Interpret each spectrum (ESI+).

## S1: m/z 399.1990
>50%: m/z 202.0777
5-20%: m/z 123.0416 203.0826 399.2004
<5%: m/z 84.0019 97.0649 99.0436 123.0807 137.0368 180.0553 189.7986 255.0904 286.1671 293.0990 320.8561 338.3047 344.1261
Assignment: Ion formula probably C18H32NaO8+. Another ion of the same compound would help confirm this. Observed at 545 s.

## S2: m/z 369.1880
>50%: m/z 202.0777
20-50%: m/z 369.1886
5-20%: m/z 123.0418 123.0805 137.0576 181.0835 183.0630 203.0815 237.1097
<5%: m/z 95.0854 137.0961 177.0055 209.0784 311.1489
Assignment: Assigned ions: 237.1097 C11H18NaO4+, 181.0835 C8H14NaO3+, 123.0418 C5H8NaO2+. Ion formula probably C17H30NaO7+. Observed at 546 s.

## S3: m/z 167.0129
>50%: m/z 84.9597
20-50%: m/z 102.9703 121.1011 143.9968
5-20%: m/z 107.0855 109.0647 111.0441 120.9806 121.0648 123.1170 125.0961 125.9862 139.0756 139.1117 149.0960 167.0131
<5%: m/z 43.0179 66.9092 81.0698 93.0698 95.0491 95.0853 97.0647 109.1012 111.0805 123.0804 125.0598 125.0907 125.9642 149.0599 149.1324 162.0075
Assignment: Reads as inorganic or metal-containing ion. This scan alone may not settle the call. Observed at 548 s.

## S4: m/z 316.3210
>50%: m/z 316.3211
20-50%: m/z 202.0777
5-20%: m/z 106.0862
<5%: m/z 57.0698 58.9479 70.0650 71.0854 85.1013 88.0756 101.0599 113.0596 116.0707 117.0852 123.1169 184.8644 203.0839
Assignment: Ion formula probably C19H42NO2+. This scan alone may not settle the call. Observed at 548 s.

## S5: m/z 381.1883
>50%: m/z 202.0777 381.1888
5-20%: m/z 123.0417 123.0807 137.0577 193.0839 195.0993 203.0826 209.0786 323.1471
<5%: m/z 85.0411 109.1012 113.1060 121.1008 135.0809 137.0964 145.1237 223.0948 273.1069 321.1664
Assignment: Likely formula C18H30O7 ([M+Na]+, ion C18H30NaO7+). Observed at 549 s.

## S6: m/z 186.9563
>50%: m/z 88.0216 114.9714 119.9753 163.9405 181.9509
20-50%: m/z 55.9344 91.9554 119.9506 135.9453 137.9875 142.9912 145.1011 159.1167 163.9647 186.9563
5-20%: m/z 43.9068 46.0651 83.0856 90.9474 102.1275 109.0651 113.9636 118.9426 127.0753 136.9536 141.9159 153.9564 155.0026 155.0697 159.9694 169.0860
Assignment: Reads as inorganic or metal-containing ion. Observed at 550 s.

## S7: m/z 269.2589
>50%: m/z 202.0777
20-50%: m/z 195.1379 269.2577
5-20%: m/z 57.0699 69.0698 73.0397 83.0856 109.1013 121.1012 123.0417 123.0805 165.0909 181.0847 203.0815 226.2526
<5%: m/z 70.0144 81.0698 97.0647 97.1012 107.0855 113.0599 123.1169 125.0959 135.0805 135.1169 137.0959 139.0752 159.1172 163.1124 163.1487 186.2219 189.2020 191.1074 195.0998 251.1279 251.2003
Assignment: The ion is C16H33N2O+. This scan alone may not settle the call. Some main peaks are unassigned, so the spectrum may be mixed. Observed at 551 s.

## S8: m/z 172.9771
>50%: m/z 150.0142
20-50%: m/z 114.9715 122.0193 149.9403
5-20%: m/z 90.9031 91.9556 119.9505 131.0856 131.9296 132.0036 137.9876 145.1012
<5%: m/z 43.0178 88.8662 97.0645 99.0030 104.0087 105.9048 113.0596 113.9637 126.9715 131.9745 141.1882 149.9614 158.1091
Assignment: Reads as inorganic or metal-containing ion. Observed at 552 s.

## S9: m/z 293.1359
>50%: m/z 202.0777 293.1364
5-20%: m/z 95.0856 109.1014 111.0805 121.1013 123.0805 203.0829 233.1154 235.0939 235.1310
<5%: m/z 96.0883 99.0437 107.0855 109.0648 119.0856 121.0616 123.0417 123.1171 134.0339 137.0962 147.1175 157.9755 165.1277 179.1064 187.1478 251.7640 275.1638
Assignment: The ion is C14H22NaO5+. Another ion of the same compound would help confirm this. Observed at 555 s.

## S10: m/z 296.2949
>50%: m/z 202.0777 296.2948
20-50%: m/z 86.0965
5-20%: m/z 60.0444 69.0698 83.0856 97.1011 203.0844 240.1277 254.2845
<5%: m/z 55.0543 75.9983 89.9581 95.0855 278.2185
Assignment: Main product ions: 254.2845 C17H36N+, 97.1011 C7H13+, 86.0965 C5H12N+. Likely formula C19H37NO ([M+H]+, ion C19H38NO+). Observed at 556 s.

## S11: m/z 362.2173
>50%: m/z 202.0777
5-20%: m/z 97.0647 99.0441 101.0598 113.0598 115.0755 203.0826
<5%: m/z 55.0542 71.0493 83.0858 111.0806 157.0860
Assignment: Ion formula probably C17H32NO7+. Another ion of the same compound would help confirm this. Some main peaks are unassigned, so the spectrum may be mixed. Observed at 557 s.

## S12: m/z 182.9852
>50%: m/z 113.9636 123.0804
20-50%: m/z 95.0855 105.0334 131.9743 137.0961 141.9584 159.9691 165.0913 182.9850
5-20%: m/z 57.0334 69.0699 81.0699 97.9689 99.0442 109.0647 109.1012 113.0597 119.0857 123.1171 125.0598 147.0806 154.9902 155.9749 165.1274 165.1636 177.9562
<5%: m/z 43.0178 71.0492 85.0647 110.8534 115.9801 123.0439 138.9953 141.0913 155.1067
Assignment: Neutral losses: CO to 154.9902. Observed at 557 s.

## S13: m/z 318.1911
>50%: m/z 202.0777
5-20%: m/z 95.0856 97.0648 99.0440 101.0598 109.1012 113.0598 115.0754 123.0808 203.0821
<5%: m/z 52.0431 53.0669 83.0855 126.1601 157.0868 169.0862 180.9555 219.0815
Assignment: Ion formula probably C15H28NO6+. The call may need more than this one scan. Some main peaks are unassigned, so the spectrum may be mixed. Observed at 557 s.

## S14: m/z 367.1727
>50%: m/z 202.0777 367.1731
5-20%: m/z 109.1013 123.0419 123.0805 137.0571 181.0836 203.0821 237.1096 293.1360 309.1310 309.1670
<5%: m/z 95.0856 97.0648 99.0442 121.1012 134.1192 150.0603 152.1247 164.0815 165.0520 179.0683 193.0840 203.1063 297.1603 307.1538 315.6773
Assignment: Ion formula probably C17H28NaO7+. This scan alone may not settle the call. Observed at 558 s.

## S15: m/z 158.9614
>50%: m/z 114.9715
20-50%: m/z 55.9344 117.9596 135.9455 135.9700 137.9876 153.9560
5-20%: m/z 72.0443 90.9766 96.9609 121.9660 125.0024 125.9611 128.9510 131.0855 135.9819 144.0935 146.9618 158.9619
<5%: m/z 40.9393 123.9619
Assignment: Reads as inorganic or metal-containing ion. Observed at 560 s.

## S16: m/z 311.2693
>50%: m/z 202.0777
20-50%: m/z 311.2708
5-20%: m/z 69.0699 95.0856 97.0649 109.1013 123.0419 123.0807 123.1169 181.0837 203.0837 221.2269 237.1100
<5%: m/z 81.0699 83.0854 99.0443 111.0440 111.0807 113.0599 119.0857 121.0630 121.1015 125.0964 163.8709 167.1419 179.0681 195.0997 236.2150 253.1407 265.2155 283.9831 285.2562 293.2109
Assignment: Small ions: 123.1169 C9H15+, 109.1013 C8H13+, 97.0649 C6H9O+, 95.0856 C7H11+, 69.0699 C5H9+. Observed at 561 s.

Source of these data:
Instrument: Orbitrap Exploris 480
Sample: run type: blank; method: Pos mode, MS2, Orbitrap Exploris 480, C18
Study: DOM Interlab Ring Trial LCMS - Lab 26
Accession: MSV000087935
